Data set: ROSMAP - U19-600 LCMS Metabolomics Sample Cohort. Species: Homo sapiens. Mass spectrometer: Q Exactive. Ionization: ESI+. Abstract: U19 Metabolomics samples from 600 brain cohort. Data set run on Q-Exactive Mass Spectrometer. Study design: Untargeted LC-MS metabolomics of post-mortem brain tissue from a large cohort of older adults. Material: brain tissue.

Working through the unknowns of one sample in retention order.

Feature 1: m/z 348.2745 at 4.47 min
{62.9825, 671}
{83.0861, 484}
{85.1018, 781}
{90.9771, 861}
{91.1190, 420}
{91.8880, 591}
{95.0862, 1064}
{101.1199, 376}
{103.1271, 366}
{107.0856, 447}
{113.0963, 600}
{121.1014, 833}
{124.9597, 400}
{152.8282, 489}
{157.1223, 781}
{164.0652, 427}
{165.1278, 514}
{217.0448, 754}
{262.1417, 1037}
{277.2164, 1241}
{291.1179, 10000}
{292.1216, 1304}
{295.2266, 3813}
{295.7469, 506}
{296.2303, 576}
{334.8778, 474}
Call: Likely formula C18H34O5 ([M+NH4]+, ion C18H38NO5+). Much of the strong signal is not assigned to this ion.

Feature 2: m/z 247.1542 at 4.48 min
{57.0707, 1848} <C4H9+>
{71.0135, 2471} <C3H3O2+>
{89.0239, 10000} <C3H5O3+>
{90.0273, 352}
{124.0872, 2205}
{125.0906, 121}
{145.0860, 910} <C7H13O3+>
Call: Tentatively dibutyl (s)-malate, CCCCOC(=O)CC(O)C(=O)OCCCC (C12H22O5, [M+H]+). Class: Hydroxy acids and derivatives.
Structure candidates for C12H22O5 [M+H]+, most likely first: dibutyl (s)-malate, CCCCOC(=O)CC(O)C(=O)OCCCC 0.67; something else 0.33

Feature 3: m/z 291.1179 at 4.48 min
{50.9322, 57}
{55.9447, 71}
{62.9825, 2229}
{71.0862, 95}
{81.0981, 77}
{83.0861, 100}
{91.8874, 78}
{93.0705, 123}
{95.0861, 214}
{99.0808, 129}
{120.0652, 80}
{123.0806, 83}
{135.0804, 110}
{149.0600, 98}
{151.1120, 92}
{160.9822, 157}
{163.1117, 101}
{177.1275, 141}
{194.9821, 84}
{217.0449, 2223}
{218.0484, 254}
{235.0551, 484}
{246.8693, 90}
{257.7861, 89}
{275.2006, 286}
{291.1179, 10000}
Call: Neutral losses: C4H8 to 235.0551. By mass alone: 99.0808 C6H11O+, 95.0861 C7H11+, 93.0705 C7H9+.
